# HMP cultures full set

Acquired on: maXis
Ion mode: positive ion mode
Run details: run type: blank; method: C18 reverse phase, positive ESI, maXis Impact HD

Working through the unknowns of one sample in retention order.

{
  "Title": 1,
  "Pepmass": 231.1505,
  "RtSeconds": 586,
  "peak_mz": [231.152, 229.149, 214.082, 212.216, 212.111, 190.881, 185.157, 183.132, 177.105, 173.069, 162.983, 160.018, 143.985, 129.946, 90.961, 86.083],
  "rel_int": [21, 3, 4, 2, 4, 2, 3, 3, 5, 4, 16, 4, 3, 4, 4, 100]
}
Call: Formula candidates: C14H19N2O+ (26% of fragment height).

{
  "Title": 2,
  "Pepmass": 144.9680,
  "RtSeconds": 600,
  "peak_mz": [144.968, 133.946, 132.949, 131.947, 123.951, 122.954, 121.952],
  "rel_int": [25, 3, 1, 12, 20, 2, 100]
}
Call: Reads as inorganic or metal-containing ion. Confidence 0.80.

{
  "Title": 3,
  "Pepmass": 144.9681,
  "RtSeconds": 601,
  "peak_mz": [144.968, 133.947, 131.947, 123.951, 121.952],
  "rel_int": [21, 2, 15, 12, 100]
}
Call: Reads as inorganic or metal-containing ion. Confidence 0.80.

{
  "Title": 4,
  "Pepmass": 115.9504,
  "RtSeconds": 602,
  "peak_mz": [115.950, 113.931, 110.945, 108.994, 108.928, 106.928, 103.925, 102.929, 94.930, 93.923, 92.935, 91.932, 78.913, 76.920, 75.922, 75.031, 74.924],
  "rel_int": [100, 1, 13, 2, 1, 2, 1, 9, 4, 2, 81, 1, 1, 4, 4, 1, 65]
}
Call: Reads as inorganic or metal-containing ion. Confidence 0.80.

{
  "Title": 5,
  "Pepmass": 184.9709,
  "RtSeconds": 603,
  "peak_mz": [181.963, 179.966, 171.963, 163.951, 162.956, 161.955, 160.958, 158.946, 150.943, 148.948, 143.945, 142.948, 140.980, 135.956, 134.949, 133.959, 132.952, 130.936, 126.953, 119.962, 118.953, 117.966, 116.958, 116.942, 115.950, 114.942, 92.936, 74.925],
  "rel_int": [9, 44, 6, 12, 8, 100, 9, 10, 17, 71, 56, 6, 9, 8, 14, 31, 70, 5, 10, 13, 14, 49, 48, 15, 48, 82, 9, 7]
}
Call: Reads as inorganic or metal-containing ion. Confidence 0.80.

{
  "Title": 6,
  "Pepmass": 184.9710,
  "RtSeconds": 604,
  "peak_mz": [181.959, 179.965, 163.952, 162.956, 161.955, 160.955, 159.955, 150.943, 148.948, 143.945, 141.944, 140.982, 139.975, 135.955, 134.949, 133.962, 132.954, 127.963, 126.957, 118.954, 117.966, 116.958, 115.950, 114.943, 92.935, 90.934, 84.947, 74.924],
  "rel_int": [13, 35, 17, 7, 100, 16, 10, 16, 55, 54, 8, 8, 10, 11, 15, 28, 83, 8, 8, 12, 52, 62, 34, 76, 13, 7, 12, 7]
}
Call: Reads as inorganic or metal-containing ion. Confidence 0.80.

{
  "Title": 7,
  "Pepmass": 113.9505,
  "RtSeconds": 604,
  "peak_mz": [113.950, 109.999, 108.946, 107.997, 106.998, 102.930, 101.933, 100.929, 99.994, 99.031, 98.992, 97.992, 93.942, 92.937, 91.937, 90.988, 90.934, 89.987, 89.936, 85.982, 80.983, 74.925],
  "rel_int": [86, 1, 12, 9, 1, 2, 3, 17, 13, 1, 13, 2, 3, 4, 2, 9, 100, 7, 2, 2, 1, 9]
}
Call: Reads as inorganic or metal-containing ion. Confidence 0.80.

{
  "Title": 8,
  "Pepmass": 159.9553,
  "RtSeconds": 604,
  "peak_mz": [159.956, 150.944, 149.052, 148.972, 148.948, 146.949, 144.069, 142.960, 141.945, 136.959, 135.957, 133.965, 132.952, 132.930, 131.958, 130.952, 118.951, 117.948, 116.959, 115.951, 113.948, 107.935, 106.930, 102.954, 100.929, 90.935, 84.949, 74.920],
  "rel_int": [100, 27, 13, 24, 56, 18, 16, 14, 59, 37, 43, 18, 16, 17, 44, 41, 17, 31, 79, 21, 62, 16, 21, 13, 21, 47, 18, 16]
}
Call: Losses from the precursor: H2O to 141.945.

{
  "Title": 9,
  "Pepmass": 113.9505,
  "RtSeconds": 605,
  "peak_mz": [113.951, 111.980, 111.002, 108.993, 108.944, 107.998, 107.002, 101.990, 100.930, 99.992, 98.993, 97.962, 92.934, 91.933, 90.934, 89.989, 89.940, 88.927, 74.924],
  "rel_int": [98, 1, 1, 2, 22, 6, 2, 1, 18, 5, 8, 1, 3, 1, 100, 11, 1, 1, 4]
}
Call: Reads as inorganic or metal-containing ion. Confidence 0.80.

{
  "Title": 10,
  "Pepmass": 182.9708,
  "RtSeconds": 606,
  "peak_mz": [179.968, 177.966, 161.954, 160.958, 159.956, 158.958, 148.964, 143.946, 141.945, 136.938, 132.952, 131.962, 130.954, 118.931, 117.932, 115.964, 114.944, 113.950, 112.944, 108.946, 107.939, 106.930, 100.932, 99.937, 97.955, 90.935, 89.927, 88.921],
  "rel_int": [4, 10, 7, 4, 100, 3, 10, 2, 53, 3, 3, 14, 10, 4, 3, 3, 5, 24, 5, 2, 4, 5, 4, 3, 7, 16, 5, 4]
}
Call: Reads as inorganic or metal-containing ion. Confidence 0.80.

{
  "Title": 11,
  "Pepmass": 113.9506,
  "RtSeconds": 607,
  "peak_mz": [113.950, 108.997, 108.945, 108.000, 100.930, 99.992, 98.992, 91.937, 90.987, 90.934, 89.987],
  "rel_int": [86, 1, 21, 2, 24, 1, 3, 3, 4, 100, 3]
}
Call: Reads as inorganic or metal-containing ion. Confidence 0.80.

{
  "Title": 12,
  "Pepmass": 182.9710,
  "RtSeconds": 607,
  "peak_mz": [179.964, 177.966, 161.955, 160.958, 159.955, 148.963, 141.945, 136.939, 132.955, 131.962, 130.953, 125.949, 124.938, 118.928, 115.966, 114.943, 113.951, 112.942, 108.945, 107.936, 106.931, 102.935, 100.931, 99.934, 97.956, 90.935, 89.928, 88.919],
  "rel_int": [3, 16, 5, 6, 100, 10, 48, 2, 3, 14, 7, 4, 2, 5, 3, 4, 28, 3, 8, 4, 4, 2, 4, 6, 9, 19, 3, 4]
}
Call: Reads as inorganic or metal-containing ion. Confidence 0.80.

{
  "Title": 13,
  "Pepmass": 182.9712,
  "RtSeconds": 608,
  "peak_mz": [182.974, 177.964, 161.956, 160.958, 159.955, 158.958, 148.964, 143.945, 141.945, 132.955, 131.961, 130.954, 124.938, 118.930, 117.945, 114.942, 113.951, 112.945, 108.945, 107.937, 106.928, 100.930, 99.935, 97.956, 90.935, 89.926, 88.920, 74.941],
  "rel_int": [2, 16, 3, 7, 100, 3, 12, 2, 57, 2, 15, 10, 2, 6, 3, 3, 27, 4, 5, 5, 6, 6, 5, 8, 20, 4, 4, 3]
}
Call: Reads as inorganic or metal-containing ion. Confidence 0.80.

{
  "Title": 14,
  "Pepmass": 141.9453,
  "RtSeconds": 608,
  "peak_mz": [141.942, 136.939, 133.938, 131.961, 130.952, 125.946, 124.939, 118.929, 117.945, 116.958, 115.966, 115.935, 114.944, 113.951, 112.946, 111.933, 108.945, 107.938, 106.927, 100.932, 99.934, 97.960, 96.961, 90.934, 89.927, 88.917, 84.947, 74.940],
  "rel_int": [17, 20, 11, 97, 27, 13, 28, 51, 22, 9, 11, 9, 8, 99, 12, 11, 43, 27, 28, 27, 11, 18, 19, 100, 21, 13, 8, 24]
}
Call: Ion formula probably C2H2Cl2NO2+. Some main peaks are unassigned, so the spectrum may be mixed.

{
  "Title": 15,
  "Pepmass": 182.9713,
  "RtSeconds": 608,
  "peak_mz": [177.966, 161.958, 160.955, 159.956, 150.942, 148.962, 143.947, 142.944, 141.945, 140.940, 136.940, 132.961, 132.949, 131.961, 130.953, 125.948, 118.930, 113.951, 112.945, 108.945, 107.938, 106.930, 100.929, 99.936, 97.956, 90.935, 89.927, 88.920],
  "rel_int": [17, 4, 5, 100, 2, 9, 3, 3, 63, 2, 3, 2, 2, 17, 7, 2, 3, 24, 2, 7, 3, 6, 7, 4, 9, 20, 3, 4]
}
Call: Reads as inorganic or metal-containing ion. Confidence 0.80.

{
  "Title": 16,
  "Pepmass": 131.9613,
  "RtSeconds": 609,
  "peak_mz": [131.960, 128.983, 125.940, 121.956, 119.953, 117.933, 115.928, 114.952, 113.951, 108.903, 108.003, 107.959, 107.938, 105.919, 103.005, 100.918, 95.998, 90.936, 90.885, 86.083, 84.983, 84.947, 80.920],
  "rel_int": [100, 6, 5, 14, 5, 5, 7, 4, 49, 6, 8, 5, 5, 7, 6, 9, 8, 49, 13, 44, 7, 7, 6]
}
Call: Losses from the precursor: H2O to 113.951, CH5N to 100.918.

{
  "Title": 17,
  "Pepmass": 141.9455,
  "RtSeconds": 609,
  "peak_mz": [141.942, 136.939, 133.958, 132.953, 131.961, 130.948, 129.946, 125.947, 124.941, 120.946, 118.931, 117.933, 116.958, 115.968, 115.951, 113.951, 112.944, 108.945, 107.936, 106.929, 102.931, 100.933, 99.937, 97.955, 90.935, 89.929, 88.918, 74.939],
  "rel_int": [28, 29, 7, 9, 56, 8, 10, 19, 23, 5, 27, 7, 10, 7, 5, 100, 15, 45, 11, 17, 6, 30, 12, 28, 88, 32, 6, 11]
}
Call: Ion formula probably C2H2Cl2NO2+. Some main peaks are unassigned, so the spectrum may be mixed.

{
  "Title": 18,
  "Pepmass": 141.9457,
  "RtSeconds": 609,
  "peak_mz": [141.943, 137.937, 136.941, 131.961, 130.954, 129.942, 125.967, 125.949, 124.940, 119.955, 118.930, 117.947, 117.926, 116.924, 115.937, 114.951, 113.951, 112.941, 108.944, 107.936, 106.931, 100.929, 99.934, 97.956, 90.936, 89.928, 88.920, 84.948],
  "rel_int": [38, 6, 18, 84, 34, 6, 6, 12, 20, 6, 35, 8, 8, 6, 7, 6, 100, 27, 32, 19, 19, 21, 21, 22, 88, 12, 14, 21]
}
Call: Ion formula probably C2H2Cl2NO2+. Some main peaks are unassigned, so the spectrum may be mixed.

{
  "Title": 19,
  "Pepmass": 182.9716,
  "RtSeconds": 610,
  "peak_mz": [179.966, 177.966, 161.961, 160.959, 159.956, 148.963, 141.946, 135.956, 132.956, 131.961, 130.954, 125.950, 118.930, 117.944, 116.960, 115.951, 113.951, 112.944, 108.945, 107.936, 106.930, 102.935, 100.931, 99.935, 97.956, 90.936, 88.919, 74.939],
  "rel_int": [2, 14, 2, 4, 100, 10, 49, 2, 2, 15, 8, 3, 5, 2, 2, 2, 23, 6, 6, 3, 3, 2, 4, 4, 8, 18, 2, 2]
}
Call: Reads as inorganic or metal-containing ion. Confidence 0.80.
